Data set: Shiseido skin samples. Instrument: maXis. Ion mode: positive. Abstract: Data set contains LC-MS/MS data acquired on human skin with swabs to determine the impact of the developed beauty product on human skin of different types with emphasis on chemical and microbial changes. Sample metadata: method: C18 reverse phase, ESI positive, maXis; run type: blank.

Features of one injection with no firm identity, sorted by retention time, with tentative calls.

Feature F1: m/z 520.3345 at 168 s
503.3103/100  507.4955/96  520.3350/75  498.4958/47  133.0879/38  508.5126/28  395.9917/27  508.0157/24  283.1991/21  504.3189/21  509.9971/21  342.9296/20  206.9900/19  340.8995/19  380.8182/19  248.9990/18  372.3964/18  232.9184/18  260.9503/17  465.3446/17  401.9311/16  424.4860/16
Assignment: Ion formula probably C22H50NO12+. This scan alone may not settle the call. Much of the strong signal is not assigned to this ion.

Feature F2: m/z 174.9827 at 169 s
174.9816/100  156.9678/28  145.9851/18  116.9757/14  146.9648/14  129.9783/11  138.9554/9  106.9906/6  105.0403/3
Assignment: Reads as inorganic or metal-containing ion. This scan alone may not settle the call. Confidence 0.77.

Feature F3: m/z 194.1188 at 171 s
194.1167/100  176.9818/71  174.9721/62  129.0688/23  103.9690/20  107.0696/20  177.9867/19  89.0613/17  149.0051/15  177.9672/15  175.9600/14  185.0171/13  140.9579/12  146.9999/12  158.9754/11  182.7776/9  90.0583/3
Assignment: Ion formula probably C11H16NO2+. This scan alone may not settle the call. Much of the strong signal is not assigned to this ion.

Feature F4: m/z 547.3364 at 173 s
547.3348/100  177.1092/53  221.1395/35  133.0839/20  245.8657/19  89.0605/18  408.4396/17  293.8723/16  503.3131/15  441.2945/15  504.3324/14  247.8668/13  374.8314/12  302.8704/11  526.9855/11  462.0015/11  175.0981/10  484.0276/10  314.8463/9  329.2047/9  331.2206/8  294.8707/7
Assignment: Composition C24H51O13+; not identified further. This scan alone may not settle the call. Much of the strong signal is not assigned to this ion.

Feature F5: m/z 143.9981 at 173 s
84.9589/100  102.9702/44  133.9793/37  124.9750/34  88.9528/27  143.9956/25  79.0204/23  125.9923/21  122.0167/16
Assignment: Reads as inorganic or metal-containing ion. This scan alone may not settle the call. Confidence 0.73.

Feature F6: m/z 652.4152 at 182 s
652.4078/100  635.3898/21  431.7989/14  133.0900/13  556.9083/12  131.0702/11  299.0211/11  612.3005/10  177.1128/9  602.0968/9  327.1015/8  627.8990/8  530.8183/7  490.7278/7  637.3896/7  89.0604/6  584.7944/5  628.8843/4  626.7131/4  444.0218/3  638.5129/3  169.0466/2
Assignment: Ion formula probably C28H62NO15+.

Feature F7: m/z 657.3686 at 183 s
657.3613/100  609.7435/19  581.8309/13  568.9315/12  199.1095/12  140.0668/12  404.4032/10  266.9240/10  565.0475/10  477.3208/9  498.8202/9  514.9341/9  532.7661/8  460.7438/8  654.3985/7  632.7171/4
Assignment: Ion formula probably C28H58NaO15+. This ion alone may not settle the call.

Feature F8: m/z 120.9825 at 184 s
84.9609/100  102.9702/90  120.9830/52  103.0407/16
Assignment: Reads as inorganic or metal-containing ion. Confidence 0.80.

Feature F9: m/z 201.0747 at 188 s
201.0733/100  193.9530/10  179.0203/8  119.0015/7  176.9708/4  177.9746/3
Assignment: Reads as inorganic or metal-containing ion. This scan alone may not settle the call. Confidence 0.74.

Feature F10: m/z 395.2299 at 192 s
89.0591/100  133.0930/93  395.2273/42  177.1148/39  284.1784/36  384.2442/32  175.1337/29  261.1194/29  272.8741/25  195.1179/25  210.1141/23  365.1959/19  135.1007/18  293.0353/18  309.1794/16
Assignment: Unknown.

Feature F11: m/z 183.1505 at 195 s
156.1393/100 [C9H18NO+ (loss of HCN)]  183.1497/89 [C10H19N2O+ (precursor)]  100.0759/12 [C5H10NO+ (loss of C5H9N)]  159.9724/11  157.1462/7  161.0980/6  160.9722/6  108.9578/4  85.0617/3  177.9719/3  162.0730/3  125.9920/3  124.0356/3  142.9898/3  96.9937/2  156.1910/2  141.9579/2  101.0896/1
Assignment: Ion C10H19N2O+, likely [M+H]+ of C10H18N2O; structure open. This scan alone may not settle the call. Confidence 0.89.

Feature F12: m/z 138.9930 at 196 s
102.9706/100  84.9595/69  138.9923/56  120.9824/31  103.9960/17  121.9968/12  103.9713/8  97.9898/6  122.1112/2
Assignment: Probably not a sample metabolite as such: calcium adduct ion, CaCH7O5+. Confidence 0.79.

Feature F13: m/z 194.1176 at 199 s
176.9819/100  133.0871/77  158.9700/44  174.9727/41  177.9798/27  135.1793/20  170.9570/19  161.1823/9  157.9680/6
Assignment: Reads as inorganic or metal-containing ion. Confidence 0.80.

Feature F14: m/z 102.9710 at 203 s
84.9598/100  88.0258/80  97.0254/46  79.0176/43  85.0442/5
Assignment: Reads as inorganic or metal-containing ion. This scan alone may not settle the call. Confidence 0.76.

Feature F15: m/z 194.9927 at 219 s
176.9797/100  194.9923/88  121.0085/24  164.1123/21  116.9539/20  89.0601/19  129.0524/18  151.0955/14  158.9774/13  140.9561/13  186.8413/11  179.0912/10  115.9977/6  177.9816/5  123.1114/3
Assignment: Ion formula probably C6H4NaO6+. This scan alone may not settle the call.
